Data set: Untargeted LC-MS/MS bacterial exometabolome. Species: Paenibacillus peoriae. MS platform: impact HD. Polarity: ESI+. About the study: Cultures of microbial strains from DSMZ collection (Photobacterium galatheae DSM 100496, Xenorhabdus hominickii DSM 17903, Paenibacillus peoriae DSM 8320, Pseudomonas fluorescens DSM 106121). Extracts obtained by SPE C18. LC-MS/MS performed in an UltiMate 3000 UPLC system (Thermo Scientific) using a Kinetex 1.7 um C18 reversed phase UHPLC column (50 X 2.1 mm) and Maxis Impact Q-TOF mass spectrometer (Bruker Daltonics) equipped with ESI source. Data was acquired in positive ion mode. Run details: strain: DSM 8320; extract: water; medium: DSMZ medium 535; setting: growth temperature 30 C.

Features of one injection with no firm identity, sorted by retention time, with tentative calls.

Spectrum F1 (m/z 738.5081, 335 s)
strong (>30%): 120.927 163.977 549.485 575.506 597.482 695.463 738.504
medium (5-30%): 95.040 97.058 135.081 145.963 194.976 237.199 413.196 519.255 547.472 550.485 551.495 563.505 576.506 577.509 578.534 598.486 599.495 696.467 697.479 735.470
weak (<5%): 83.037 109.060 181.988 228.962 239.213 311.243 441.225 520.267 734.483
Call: Ion formula probably C41H73NO8P+.
Fragment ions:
  738.504 = precursor
  697.479 = C39H70O8P+ (C2H3N lost)
  695.463 = C39H68O8P+ (C2H5N lost)
  578.534 = C40H68NO+ (CH5O7P lost)
  563.505 = C36H67O4+ (C5H6NO4P lost)
  550.485 = C34H64NO4+ (C7H9O4P lost)
  549.485 = C35H65O4+ (C6H8NO4P lost)
  547.472 = C35H63O4+ (C6H10NO4P lost)
  145.963 = C3HNO4P+
  135.081 = C9H11O+

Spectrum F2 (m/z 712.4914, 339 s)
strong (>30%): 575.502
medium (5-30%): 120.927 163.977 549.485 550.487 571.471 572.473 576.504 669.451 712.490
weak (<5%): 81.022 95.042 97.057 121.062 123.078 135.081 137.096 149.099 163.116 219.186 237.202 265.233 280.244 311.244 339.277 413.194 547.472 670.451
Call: Tentatively the lipid PE 32:1 (C37H72NO8P, [M+Na]+).
Fragment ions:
  712.490 = precursor
  669.451 = C35H67NaO8P+ (C2H5N lost)
  575.502 = C35H68NaO4+ (C2H4NO4P lost)
  571.471 = C35H64NaO4+ (C2H8NO4P lost)
  135.081 = C9H11O+
  121.062 = C6H10NaO+

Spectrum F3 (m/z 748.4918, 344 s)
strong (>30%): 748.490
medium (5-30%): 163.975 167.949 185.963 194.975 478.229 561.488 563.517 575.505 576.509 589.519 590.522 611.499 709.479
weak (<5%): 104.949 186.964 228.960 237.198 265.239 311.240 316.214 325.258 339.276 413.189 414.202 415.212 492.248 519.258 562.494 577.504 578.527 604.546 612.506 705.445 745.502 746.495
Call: Ion formula probably C40H72NNaO8P+.
Fragment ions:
  748.490 = precursor
  705.445 = C38H67NaO8P+ (C2H5N lost)
  611.499 = C38H68NaO4+ (C2H4NO4P lost)
  578.527 = C38H69NNaO+ (C2H3O7P lost)
  563.517 = C38H68NaO+ (C2H4NO7P lost)
  492.248 = C24H40NNaO6P+
  478.229 = C23H38NNaO6P+
  186.964 = C2H4O8P+
  163.975 = C3H3NO5P+

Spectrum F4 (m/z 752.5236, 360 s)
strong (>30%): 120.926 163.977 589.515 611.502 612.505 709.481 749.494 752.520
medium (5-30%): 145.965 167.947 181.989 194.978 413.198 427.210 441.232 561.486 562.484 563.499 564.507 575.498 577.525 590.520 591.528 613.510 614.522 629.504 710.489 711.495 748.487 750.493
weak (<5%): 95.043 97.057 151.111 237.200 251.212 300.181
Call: Ion formula probably C40H76NNaO8P+.
Fragment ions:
  752.520 = precursor
  709.481 = C38H71NaO8P+ (C2H5N lost)
  612.505 = C34H72NNaO4P+ (C6H4O4 lost)
  151.111 = C10H15O+
  145.965 = C3HNO4P+

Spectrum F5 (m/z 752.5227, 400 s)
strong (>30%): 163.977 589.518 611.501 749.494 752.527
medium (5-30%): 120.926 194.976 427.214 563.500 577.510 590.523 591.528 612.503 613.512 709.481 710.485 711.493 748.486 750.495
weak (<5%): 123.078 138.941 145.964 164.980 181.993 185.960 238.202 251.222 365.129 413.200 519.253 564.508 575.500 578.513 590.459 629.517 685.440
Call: Ion formula probably C40H76NNaO8P+.

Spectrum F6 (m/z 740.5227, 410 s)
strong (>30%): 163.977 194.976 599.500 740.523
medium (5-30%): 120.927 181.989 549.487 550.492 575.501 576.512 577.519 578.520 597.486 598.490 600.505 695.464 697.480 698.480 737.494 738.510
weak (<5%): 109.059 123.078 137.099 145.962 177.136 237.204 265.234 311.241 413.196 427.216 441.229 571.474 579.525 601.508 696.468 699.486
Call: Tentatively the lipid PE 34:1 (C39H76NO8P, [M+Na]+).
Fragment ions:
  740.523 = precursor
  697.480 = C37H71NaO8P+ (C2H5N lost)
  695.464 = C37H69NaO8P+ (C2H7N lost)
  599.500 = C37H68NaO4+ (C2H8NO4P lost)
  598.490 = C33H70NNaO4P+ (C6H6O4 lost)

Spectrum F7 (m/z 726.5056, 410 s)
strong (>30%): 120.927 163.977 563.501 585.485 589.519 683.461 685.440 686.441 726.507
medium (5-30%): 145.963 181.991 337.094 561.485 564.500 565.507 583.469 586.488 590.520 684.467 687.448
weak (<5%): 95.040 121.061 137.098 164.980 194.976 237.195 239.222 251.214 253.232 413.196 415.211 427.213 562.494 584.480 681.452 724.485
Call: Ion formula probably C38H74NNaO8P+.

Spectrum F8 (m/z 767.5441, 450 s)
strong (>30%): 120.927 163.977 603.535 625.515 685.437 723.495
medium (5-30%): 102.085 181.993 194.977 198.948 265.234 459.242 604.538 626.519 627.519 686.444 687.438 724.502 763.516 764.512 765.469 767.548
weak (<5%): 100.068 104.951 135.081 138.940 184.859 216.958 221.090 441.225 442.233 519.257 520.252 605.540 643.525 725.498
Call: Ion formula probably C41H78NNaO8P+. The selected precursor is its M+1 isotope peak.

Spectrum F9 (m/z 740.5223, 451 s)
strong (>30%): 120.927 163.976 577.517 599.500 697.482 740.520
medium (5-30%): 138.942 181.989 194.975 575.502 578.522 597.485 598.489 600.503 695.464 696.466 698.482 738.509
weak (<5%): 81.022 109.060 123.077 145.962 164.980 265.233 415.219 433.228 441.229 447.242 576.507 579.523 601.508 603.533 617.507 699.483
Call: Ion formula probably C39H76NNaO8P+.
Fragment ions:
  740.520 = precursor
  697.482 = C37H71NaO8P+ (C2H5N lost)
  695.464 = C37H69NaO8P+ (C2H7N lost)
  599.500 = C37H68NaO4+ (C2H8NO4P lost)
  145.962 = CH2NNaO4P+
  138.942 = CO6P+

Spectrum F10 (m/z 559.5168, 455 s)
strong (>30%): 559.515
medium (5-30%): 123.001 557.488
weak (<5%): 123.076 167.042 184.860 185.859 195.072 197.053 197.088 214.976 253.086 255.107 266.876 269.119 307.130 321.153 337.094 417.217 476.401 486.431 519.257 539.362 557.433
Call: Reads as inorganic or metal-containing ion. A better scan would help confirm this.

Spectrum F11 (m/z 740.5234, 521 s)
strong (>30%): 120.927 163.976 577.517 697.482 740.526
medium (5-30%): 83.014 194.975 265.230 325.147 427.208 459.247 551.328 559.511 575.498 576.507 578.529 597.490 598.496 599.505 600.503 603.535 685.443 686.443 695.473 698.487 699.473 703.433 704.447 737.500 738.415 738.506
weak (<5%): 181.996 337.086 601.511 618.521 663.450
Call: Ion formula probably C39H76NNaO8P+.

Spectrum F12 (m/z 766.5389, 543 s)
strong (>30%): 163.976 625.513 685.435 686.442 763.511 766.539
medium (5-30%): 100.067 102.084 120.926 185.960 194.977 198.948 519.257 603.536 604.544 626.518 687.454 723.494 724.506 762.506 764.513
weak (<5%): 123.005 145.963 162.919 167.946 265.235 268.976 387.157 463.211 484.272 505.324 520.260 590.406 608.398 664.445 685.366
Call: Ion formula probably C41H78NNaO8P+. A better scan would help confirm this. Much of the strong signal is not assigned to this ion.
